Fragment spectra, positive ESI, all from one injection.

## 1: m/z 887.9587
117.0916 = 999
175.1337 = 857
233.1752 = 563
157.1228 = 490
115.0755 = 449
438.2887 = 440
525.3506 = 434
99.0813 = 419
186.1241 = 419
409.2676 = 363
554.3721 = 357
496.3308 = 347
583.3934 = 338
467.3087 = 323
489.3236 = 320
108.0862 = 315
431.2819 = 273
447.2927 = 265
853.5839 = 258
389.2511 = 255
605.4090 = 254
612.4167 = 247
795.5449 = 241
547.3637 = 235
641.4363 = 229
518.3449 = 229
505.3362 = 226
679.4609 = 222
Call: Fragments with one fitting formula: 117.0916 C6H13O2+, 99.0813 C6H11O+. Formula: undetermined. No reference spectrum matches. Retention 7.1 min.

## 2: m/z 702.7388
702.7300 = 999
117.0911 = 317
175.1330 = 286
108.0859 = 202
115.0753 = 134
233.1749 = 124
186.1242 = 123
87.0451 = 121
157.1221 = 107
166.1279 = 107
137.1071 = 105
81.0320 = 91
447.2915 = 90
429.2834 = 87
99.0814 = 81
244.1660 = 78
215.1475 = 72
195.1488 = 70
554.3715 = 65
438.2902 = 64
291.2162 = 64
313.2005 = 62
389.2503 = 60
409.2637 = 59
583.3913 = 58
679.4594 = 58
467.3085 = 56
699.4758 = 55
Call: Fragments with one fitting formula: 137.1071 C8H13N2+, 99.0814 C6H11O+, 87.0451 C4H7O2+. Formula: undetermined. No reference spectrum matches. Retention 7.1 min.

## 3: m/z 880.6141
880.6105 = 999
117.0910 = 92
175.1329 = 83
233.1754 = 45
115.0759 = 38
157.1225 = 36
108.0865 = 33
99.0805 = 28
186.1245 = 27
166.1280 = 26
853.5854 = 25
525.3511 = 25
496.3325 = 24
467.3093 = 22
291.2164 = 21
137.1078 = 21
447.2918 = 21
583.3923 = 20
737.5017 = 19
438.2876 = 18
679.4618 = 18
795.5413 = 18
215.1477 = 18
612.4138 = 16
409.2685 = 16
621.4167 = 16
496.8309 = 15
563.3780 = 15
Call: Fragments with one fitting formula: 137.1078 C8H13N2+, 115.0759 C6H11O2+. Formula: undetermined. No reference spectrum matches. Retention 7.1 min.

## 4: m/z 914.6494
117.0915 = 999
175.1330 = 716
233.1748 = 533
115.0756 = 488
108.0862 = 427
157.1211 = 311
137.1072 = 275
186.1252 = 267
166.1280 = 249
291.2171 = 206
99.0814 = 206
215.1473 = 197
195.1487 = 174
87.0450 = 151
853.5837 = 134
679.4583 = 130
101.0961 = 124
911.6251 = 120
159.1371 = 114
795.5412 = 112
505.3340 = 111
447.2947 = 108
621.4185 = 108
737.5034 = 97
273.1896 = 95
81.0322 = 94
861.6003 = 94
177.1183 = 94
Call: Fragments with one fitting formula: 137.1072 C8H13N2+, 117.0915 C6H13O2+, 99.0814 C6H11O+, 87.0450 C4H7O2+. Formula: undetermined. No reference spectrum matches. Retention 7.1 min.

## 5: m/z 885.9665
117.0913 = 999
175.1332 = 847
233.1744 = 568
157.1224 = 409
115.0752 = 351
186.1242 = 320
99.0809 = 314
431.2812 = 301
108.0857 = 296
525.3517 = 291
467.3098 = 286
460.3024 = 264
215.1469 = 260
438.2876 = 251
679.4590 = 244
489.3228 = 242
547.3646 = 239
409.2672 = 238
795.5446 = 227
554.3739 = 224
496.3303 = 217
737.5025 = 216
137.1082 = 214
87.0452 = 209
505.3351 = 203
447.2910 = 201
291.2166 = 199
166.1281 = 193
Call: Fragments with one fitting formula: 137.1082 C8H13N2+, 99.0809 C6H11O+, 87.0452 C4H7O2+. Formula: undetermined. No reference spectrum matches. Retention 7.1 min.

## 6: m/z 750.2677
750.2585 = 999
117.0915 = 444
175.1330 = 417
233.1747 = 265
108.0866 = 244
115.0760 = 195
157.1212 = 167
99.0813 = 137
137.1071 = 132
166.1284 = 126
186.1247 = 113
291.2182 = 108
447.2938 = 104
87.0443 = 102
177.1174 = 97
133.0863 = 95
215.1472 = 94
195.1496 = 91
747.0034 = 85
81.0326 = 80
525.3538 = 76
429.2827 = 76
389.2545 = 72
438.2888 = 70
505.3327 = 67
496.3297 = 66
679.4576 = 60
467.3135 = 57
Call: Fragments with one fitting formula: 137.1071 C8H13N2+, 117.0915 C6H13O2+, 115.0760 C6H11O2+, 99.0813 C6H11O+, 87.0443 C4H7O2+. Formula: undetermined. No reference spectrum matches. Retention 7.2 min.

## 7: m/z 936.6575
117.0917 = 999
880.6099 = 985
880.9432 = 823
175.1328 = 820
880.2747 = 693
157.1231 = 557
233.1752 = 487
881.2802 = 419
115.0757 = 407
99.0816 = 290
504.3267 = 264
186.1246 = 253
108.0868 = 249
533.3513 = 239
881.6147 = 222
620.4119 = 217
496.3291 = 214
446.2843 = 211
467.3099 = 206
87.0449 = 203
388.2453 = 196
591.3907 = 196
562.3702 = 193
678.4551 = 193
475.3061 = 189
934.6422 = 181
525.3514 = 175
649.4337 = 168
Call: Fragments with one fitting formula: 117.0917 C6H13O2+, 115.0757 C6H11O2+, 99.0816 C6H11O+, 87.0449 C4H7O2+. Formula: undetermined. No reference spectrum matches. Retention 7.2 min.

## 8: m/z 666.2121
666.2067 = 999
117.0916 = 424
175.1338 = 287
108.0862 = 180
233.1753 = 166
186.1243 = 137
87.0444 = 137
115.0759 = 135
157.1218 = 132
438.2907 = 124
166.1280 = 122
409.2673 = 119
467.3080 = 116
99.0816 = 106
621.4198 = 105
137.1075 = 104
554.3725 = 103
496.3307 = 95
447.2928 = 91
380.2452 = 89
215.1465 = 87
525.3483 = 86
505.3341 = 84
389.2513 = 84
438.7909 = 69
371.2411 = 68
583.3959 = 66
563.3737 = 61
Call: Fragments with one fitting formula: 137.1075 C8H13N2+, 117.0916 C6H13O2+, 115.0759 C6H11O2+, 99.0816 C6H11O+, 87.0444 C4H7O2+. Formula: undetermined. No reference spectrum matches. Retention 7.2 min.

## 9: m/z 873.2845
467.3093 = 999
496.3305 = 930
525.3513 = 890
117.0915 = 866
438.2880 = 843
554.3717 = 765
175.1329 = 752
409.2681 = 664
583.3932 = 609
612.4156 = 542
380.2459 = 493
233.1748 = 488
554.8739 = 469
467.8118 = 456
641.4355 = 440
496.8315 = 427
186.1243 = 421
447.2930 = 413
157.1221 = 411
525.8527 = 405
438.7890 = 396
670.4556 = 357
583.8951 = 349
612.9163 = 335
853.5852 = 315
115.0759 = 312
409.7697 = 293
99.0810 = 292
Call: Fragments with one fitting formula: 117.0915 C6H13O2+, 115.0759 C6H11O2+, 99.0810 C6H11O+. Formula: undetermined. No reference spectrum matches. Retention 7.3 min.

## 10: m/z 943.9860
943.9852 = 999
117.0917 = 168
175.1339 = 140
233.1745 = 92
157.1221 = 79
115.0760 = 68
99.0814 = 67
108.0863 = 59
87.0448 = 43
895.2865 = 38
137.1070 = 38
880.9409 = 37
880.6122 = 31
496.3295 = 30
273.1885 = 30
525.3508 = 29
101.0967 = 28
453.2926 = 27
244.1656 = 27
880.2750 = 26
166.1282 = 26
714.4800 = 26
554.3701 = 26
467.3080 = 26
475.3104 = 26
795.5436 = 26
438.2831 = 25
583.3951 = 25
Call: Fragments with one fitting formula: 137.1070 C8H13N2+, 117.0917 C6H13O2+, 115.0760 C6H11O2+, 101.0967 C6H13O+, 99.0814 C6H11O+, 87.0448 C4H7O2+. Formula: undetermined. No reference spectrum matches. Retention 7.3 min.

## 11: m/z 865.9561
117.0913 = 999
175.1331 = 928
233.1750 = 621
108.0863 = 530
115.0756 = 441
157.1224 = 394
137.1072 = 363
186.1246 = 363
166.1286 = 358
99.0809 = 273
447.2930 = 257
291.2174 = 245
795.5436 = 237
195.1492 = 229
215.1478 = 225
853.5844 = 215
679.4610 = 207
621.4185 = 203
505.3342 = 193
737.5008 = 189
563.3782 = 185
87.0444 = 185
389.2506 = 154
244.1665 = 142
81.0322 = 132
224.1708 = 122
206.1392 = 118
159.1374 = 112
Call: Fragments with one fitting formula: 137.1072 C8H13N2+, 99.0809 C6H11O+, 87.0444 C4H7O2+. Formula: undetermined. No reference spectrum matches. Retention 7.3 min.

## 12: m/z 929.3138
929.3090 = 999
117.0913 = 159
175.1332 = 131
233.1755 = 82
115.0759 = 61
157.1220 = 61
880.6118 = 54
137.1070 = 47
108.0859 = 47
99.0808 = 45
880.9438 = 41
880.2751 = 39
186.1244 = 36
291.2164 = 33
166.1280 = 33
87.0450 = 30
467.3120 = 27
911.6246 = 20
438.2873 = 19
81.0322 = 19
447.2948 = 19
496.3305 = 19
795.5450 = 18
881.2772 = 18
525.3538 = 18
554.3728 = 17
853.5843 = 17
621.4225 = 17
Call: Fragments with one fitting formula: 137.1070 C8H13N2+, 115.0759 C6H11O2+, 99.0808 C6H11O+, 87.0450 C4H7O2+. Formula: undetermined. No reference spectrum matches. Retention 7.3 min.

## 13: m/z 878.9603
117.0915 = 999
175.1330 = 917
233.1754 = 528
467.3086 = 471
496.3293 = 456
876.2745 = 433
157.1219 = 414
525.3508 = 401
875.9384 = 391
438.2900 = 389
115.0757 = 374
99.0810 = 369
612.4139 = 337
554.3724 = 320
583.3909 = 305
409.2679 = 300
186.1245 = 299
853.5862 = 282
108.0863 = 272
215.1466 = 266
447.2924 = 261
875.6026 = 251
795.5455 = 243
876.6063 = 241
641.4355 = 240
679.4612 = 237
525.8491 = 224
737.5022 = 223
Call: Fragments with one fitting formula: 117.0915 C6H13O2+, 99.0810 C6H11O+. Formula: undetermined. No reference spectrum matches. Retention 7.4 min.

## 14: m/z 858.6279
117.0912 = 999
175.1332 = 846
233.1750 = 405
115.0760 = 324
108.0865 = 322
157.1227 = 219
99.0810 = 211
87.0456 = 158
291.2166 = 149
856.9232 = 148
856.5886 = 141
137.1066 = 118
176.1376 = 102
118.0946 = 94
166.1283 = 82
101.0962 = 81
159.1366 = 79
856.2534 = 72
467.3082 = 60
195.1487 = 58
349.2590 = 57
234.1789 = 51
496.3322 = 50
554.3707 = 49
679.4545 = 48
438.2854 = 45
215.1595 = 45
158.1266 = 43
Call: Fragments with one fitting formula: 115.0760 C6H11O2+, 99.0810 C6H11O+. Formula: undetermined. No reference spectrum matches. Retention 7.4 min.

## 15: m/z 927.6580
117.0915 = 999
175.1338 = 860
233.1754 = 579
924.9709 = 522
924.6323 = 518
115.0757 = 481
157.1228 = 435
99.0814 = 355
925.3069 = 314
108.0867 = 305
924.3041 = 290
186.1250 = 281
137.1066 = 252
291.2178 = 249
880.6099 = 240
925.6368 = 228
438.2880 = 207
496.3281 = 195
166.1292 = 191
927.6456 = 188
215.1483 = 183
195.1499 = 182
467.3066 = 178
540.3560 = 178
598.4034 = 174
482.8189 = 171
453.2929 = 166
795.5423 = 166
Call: Fragments with one fitting formula: 117.0915 C6H13O2+, 99.0814 C6H11O+. Formula: undetermined. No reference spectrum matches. Retention 7.5 min.

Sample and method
MS platform: impact HD
Sample metadata: run type: blank
Dataset: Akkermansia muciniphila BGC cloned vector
Tags: Gut microbiome, Akkermansia muciniphila
